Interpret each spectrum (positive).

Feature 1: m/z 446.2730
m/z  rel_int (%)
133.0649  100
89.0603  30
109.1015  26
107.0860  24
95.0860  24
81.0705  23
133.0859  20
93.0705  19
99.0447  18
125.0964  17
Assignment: Best ion formula, uncertain: C22H40NO8+. This scan alone may not settle the call. Observed at 4.8 min.
Peak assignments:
  81.0705 = C6H9+
  89.0603 = C4H9O2+
  93.0705 = C7H9+
  95.0860 = C7H11+
  99.0447 = C5H7O2+
  107.0860 = C8H11+
  109.1015 = C8H13+
  125.0964 = C8H13O+
  133.0649 = C9H9O+

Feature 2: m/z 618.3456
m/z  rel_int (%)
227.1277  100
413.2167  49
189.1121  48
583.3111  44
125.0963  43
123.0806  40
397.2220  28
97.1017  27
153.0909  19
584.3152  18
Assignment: Precursor loses H2O + NH3 to 583.3111. Fragments with one fitting formula: 125.0963 C8H13O+, 123.0806 C8H11O+, 97.1017 C7H13+. Formula: undetermined. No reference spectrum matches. Observed at 4.8 min.

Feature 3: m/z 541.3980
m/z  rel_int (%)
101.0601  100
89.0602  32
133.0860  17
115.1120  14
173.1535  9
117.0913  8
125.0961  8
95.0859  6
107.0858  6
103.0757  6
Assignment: Fragments with one fitting formula: 125.0961 C8H13O+, 117.0913 C6H13O2+, 115.1120 C7H15O+, 107.0858 C8H11+, 103.0757 C5H11O2+, 101.0601 C5H9O2+, 95.0859 C7H11+, 89.0602 C4H9O2+. Commonly read as 89.0602 (polyethylene glycol unit), though other structures fit. Formula: undetermined. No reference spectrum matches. Observed at 4.7 min.

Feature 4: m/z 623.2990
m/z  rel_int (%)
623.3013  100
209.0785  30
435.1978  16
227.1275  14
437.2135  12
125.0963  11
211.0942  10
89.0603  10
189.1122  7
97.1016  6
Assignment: Fragments with one fitting formula: 125.0963 C8H13O+, 97.1016 C7H13+, 89.0603 C4H9O2+. Commonly read as 89.0603 (polyethylene glycol unit), though other structures fit. Formula: undetermined. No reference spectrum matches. Observed at 4.8 min.

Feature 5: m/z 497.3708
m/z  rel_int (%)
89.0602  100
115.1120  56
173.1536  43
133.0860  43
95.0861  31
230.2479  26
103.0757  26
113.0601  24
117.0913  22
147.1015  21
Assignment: Best ion formula, uncertain: C25H53O9+. This ion alone may not settle the call. Observed at 4.7 min.
Peak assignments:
  89.0602 = C4H9O2+
  95.0861 = C7H11+
  103.0757 = C5H11O2+
  113.0601 = C6H9O2+
  115.1120 = C7H15O+
  117.0913 = C6H13O2+
  147.1015 = C7H15O3+
  173.1536 = C10H21O2+

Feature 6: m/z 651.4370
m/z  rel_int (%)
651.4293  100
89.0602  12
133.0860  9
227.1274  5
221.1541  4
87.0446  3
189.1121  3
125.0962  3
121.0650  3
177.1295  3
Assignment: Fragments with one fitting formula: 125.0962 C8H13O+, 121.0650 C8H9O+, 89.0602 C4H9O2+, 87.0446 C4H7O2+. Commonly read as 89.0602 (polyethylene glycol unit), though other structures fit. Formula: undetermined. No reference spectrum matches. Observed at 4.7 min.

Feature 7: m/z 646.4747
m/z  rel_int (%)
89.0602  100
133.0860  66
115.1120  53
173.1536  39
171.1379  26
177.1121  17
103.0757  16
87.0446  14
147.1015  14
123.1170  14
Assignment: Fragments with one fitting formula: 123.1170 C9H15+, 115.1120 C7H15O+, 103.0757 C5H11O2+, 89.0602 C4H9O2+, 87.0446 C4H7O2+. Commonly read as 89.0602 (polyethylene glycol unit), though other structures fit. Formula: undetermined. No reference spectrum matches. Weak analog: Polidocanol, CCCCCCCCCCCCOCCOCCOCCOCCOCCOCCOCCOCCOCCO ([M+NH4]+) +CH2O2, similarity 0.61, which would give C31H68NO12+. Observed at 4.7 min.

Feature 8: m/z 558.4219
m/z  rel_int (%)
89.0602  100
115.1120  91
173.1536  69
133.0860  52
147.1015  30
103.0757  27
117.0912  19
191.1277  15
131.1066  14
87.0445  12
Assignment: C27H60NO10+; most likely C27H56O10 as [M+NH4]+. No structure assigned. Observed at 4.7 min.
Ranked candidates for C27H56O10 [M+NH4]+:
  CCCCCOCCOCCOCCOCCOCCOCCOCCOCCOCCOCCCC 0.11
  not listed 0.89
Peak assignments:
  87.0445 = C4H7O2+
  89.0602 = C4H9O2+
  103.0757 = C5H11O2+
  115.1120 = C7H15O+
  117.0912 = C6H13O2+
  131.1066 = C7H15O2+
  147.1015 = C7H15O3+
  173.1536 = C10H21O2+
  191.1277 = C9H19O4+

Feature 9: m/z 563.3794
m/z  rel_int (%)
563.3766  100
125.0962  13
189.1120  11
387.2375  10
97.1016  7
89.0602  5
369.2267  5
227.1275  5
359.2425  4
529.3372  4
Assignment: C27H56NaO10+; most likely C27H56O10 as [M+Na]+. No structure assigned. This ion alone may not settle the call. Observed at 4.7 min.
Peak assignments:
  89.0602 = C4H9O2+
  97.1016 = C7H13+
  125.0962 = C8H13O+
  189.1120 = C9H17O4+
  227.1275 = C12H19O4+
  359.2425 = C17H36NaO6+
  387.2375 = C18H36NaO7+ (C9H20O3 lost)
  563.3766 = C27H56NaO10+ precursor

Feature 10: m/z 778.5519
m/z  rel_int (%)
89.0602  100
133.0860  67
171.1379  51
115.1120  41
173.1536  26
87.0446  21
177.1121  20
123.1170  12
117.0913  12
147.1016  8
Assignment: Fragments with one fitting formula: 123.1170 C9H15+, 117.0913 C6H13O2+, 115.1120 C7H15O+, 89.0602 C4H9O2+, 87.0446 C4H7O2+. Commonly read as 89.0602 (polyethylene glycol unit), though other structures fit. Formula: undetermined. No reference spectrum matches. Observed at 4.7 min.

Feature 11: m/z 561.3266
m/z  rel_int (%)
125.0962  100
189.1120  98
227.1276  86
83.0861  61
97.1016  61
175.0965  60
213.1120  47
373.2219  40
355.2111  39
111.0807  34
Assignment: Best ion formula, uncertain: C28H49O11+. Observed at 4.6 min.
Peak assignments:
  83.0861 = C6H11+
  97.1016 = C7H13+
  111.0807 = C7H11O+
  125.0962 = C8H13O+
  175.0965 = C8H15O4+
  189.1120 = C9H17O4+
  213.1120 = C11H17O4+
  227.1276 = C12H19O4+
  355.2111 = C19H31O6+
  373.2219 = C19H33O7+ (C9H16O4 lost)

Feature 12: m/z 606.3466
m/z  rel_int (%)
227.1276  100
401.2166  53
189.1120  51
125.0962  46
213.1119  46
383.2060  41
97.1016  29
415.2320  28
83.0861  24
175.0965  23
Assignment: Best ion formula, uncertain: C29H52NO12+. Observed at 4.8 min.
Peak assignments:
  83.0861 = C6H11+
  97.1016 = C7H13+
  125.0962 = C8H13O+
  175.0965 = C8H15O4+
  189.1120 = C9H17O4+
  213.1119 = C11H17O4+
  227.1276 = C12H19O4+
  383.2060 = C20H31O7+
  401.2166 = C20H33O8+
  415.2320 = C21H35O8+ (C8H17NO4 lost)

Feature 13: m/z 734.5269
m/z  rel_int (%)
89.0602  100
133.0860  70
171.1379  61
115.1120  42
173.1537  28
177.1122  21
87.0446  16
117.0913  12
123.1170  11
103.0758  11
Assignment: Fragments with one fitting formula: 123.1170 C9H15+, 117.0913 C6H13O2+, 115.1120 C7H15O+, 103.0758 C5H11O2+, 89.0602 C4H9O2+, 87.0446 C4H7O2+. Commonly read as 89.0602 (polyethylene glycol unit), though other structures fit. Formula: undetermined. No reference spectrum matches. Observed at 4.7 min.

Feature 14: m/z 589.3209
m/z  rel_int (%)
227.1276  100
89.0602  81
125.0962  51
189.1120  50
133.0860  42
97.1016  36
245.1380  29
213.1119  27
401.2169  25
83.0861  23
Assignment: Best ion formula, uncertain: C29H49O12+. This ion alone may not settle the call. Observed at 4.8 min.
Peak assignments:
  83.0861 = C6H11+
  89.0602 = C4H9O2+
  97.1016 = C7H13+
  125.0962 = C8H13O+
  189.1120 = C9H17O4+
  213.1119 = C11H17O4+
  227.1276 = C12H19O4+
  245.1380 = C12H21O5+
  401.2169 = C20H33O8+ (C9H16O4 lost)

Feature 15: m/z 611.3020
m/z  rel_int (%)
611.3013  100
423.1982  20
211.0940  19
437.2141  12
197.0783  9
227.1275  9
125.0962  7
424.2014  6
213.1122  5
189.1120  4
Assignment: Best ion formula, uncertain: C29H48NaO12+. Observed at 4.8 min.
Peak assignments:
  125.0962 = C8H13O+
  189.1120 = C9H17O4+
  197.0783 = C8H14NaO4+
  211.0940 = C9H16NaO4+
  213.1122 = C11H17O4+
  227.1275 = C12H19O4+
  423.1982 = C20H32NaO8+ (C9H16O4 lost)
  437.2141 = C21H34NaO8+ (C8H14O4 lost)
  611.3013 = C29H48NaO12+ precursor

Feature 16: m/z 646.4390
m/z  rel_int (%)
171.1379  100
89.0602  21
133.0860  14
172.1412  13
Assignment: Tentatively CCCCCCCC(=O)OCCOCCOCCOCCOCCOCCOCCOCCOCCOCCOCCO (C30H60O13, [M+NH4]+). This scan alone may not settle the call. Observed at 4.6 min.
Ranked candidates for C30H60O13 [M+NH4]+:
  CCCCCCCC(=O)OCCOCCOCCOCCOCCOCCOCCOCCOCCOCCOCCO 0.60
  CCCCC(CC)C(=O)OCCOCCOCCOCCOCCOCCOCCOCCOCCOCCOCCO 0.06
  not listed 0.34
Peak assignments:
  89.0602 = C4H9O2+
  171.1379 = C10H19O2+

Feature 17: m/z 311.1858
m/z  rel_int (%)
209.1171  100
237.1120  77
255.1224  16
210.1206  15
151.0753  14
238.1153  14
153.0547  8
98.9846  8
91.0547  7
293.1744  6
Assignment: C17H27O5+; most likely C17H26O5 as [M+H]+. No structure assigned. Observed at 4.6 min.
Peak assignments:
  91.0547 = C7H7+
  151.0753 = C9H11O2+ (C8H16O3 lost)
  153.0547 = C8H9O3+ (C9H18O2 lost)
  209.1171 = C12H17O3+ (C5H10O2 lost)
  237.1120 = C13H17O4+ (C4H10O lost)
  255.1224 = C13H19O5+ (C4H8 lost)
  293.1744 = C17H25O4+ (H2O lost)

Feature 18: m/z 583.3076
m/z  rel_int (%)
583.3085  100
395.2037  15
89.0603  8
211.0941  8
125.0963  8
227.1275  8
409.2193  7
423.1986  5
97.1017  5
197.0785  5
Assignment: Best ion formula, uncertain: C28H48NaO11+. Observed at 4.7 min.
Peak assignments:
  89.0603 = C4H9O2+
  97.1017 = C7H13+
  125.0963 = C8H13O+
  197.0785 = C8H14NaO4+
  211.0941 = C9H16NaO4+
  227.1275 = C12H19O4+
  395.2037 = C19H32NaO7+ (C9H16O4 lost)
  409.2193 = C20H34NaO7+ (C8H14O4 lost)
  423.1986 = C20H32NaO8+ (C8H16O3 lost)
  583.3085 = C28H48NaO11+ precursor

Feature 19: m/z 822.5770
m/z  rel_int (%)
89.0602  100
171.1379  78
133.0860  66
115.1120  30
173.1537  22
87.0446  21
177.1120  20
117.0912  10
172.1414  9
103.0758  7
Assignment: Fragments with one fitting formula: 117.0912 C6H13O2+, 115.1120 C7H15O+, 103.0758 C5H11O2+, 89.0602 C4H9O2+, 87.0446 C4H7O2+. Commonly read as 89.0602 (polyethylene glycol unit), though other structures fit. Formula: undetermined. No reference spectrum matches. Observed at 4.6 min.

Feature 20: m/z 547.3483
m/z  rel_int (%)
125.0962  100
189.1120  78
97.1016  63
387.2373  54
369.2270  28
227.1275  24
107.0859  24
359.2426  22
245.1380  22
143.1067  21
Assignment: C28H51O10+; most likely C28H50O10 as [M+H]+. No structure assigned. Observed at 4.7 min.
Peak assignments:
  97.1016 = C7H13+
  107.0859 = C8H11+
  125.0962 = C8H13O+
  143.1067 = C8H15O2+
  189.1120 = C9H17O4+
  227.1275 = C12H19O4+
  245.1380 = C12H21O5+
  359.2426 = C19H35O6+ (C9H16O4 lost)
  369.2270 = C20H33O6+ (C8H18O4 lost)
  387.2373 = C20H35O7+ (C8H16O3 lost)

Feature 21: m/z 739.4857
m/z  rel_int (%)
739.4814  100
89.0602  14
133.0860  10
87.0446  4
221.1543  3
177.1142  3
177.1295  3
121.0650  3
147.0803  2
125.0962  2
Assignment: Fragments with one fitting formula: 125.0962 C8H13O+, 121.0650 C8H9O+, 89.0602 C4H9O2+, 87.0446 C4H7O2+. Commonly read as 89.0602 (polyethylene glycol unit), though other structures fit. Formula: undetermined. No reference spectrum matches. Observed at 4.7 min.

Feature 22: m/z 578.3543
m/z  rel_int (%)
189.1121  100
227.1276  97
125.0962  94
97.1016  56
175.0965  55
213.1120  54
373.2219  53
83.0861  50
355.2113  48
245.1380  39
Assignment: Best ion formula, uncertain: C28H52NO11+. Observed at 4.6 min.
Peak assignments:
  83.0861 = C6H11+
  97.1016 = C7H13+
  125.0962 = C8H13O+
  175.0965 = C8H15O4+
  189.1121 = C9H17O4+
  213.1120 = C11H17O4+
  227.1276 = C12H19O4+
  245.1380 = C12H21O5+
  355.2113 = C19H31O6+
  373.2219 = C19H33O7+

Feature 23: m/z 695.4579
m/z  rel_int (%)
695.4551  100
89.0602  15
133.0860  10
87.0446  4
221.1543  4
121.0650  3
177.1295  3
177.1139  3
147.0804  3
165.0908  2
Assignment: Fragments with one fitting formula: 121.0650 C8H9O+, 89.0602 C4H9O2+, 87.0446 C4H7O2+. Commonly read as 89.0602 (polyethylene glycol unit), though other structures fit. Ranked ion formulas (unconfirmed): C36H63N4O9+, score 0.12. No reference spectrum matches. Observed at 4.7 min.

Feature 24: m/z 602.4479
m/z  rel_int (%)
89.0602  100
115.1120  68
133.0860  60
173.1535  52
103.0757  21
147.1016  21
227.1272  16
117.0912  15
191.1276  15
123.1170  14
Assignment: Best ion formula, uncertain: C29H64NO11+. This spectrum alone may not be enough to confirm it. Observed at 4.7 min.
Peak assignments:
  89.0602 = C4H9O2+
  103.0757 = C5H11O2+
  115.1120 = C7H15O+
  117.0912 = C6H13O2+
  123.1170 = C9H15+
  147.1016 = C7H15O3+
  173.1535 = C10H21O2+
  191.1276 = C9H19O4+
  227.1272 = C12H19O4+

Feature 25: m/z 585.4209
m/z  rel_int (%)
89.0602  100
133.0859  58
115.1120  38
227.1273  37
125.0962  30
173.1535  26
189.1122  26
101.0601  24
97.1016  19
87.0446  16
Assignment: Best ion formula, uncertain: C29H61O11+. This spectrum alone may not be enough to confirm it. Observed at 4.7 min.
Ranked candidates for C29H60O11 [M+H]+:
  CCCCCCCCCOCCOCCOCCOCCOCCOCCOCCOCCOCCOCCO 0.15
  not listed 0.85
Peak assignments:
  87.0446 = C4H7O2+
  89.0602 = C4H9O2+
  97.1016 = C7H13+
  101.0601 = C5H9O2+
  115.1120 = C7H15O+
  125.0962 = C8H13O+
  173.1535 = C10H21O2+
  189.1122 = C9H17O4+
  227.1273 = C12H19O4+

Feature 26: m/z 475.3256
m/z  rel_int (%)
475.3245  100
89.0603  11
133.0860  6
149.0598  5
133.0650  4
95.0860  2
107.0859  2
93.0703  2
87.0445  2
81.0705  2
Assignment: Fragments with one fitting formula: 107.0859 C8H11+, 95.0860 C7H11+, 93.0703 C7H9+, 89.0603 C4H9O2+, 87.0445 C4H7O2+, 81.0705 C6H9+. Commonly read as 89.0603 (polyethylene glycol unit), though other structures fit. Formula: undetermined. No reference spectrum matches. Observed at 4.8 min.

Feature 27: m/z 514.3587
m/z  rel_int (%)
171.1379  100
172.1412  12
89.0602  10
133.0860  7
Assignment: Tentatively CCCCCCCC(=O)OCCOCCOCCOCCOCCOCCOCCOCCO (C24H48O10, [M+NH4]+). Class: Fatty Acyls. Observed at 4.6 min.
Ranked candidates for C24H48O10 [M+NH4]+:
  CCCCCCCC(=O)OCCOCCOCCOCCOCCOCCOCCOCCO 0.69
  not listed 0.31
Peak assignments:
  89.0602 = C4H9O2+
  171.1379 = C10H19O2+

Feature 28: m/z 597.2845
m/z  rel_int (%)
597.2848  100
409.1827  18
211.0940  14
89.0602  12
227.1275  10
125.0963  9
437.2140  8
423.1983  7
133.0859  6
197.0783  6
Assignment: Fragments with one fitting formula: 125.0963 C8H13O+, 89.0602 C4H9O2+. Commonly read as 89.0602 (polyethylene glycol unit), though other structures fit. Formula: undetermined. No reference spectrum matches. Observed at 4.6 min.

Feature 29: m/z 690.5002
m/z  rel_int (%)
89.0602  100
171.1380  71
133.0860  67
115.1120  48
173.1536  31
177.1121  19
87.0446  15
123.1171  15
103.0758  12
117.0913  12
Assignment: Fragments with one fitting formula: 123.1171 C9H15+, 117.0913 C6H13O2+, 115.1120 C7H15O+, 103.0758 C5H11O2+, 89.0602 C4H9O2+, 87.0446 C4H7O2+. Commonly read as 89.0602 (polyethylene glycol unit), though other structures fit. Formula: undetermined. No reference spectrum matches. Observed at 4.7 min.

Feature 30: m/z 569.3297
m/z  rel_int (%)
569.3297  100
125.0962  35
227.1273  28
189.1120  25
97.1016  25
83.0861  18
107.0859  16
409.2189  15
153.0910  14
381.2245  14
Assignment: Best ion formula, uncertain: C28H50NaO10+. Observed at 4.7 min.
Peak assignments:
  83.0861 = C6H11+
  97.1016 = C7H13+
  107.0859 = C8H11+
  125.0962 = C8H13O+
  153.0910 = C9H13O2+
  189.1120 = C9H17O4+
  227.1273 = C12H19O4+
  381.2245 = C19H34NaO6+ (C9H16O4 lost)
  409.2189 = C20H34NaO7+ (C8H16O3 lost)
  569.3297 = C28H50NaO10+ precursor

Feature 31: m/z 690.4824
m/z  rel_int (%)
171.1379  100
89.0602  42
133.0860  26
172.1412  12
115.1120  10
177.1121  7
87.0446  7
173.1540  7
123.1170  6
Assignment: Fragments with one fitting formula: 173.1540 C10H21O2+, 123.1170 C9H15+, 115.1120 C7H15O+, 89.0602 C4H9O2+, 87.0446 C4H7O2+. Commonly read as 89.0602 (polyethylene glycol unit), though other structures fit. Formula: undetermined. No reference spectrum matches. Observed at 4.6 min.

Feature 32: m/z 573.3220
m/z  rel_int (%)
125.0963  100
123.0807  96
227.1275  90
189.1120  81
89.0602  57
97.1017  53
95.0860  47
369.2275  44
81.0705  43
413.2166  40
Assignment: Fragments with one fitting formula: 125.0963 C8H13O+, 123.0807 C8H11O+, 97.1017 C7H13+, 95.0860 C7H11+, 89.0602 C4H9O2+, 81.0705 C6H9+. Commonly read as 89.0602 (polyethylene glycol unit), though other structures fit. Ranked ion formulas (unconfirmed): C27H50NaO11+, score 0.10. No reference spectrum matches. Observed at 4.7 min.

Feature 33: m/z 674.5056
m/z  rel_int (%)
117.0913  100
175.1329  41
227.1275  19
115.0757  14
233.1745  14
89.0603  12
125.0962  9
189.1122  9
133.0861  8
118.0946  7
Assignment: Tentatively PPG (11), CC(O)COC(C)COC(C)COC(C)COC(C)COC(C)COC(C)COC(C)COC(C)COC(C)COC(C)CO (C33H68O12, [M+NH4]+). Class: Organooxygen compounds. This scan alone may not settle the call. Observed at 4.8 min.
Ranked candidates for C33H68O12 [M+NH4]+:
  PPG (11), CC(O)COC(C)COC(C)COC(C)COC(C)COC(C)COC(C)COC(C)COC(C)COC(C)COC(C)CO 0.65
  not listed 0.35
Peak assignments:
  89.0603 = C4H9O2+
  115.0757 = C6H11O2+
  117.0913 = C6H13O2+
  125.0962 = C8H13O+
  175.1329 = C9H19O3+
  189.1122 = C9H17O4+
  227.1275 = C12H19O4+
  233.1745 = C12H25O4+

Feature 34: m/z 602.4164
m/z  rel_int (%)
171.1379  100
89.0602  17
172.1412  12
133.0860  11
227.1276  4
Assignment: Fragments with one fitting formula: 89.0602 C4H9O2+. Commonly read as 89.0602 (polyethylene glycol unit), though other structures fit. Formula: undetermined. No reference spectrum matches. Observed at 4.6 min.

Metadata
Listed for the study as a whole: Homo sapiens, environmental samples
Acquired on: Orbitrap (Q-Exactive)
Preparation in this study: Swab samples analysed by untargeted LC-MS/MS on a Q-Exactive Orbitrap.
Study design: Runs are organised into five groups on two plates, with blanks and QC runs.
Material: swab
Repository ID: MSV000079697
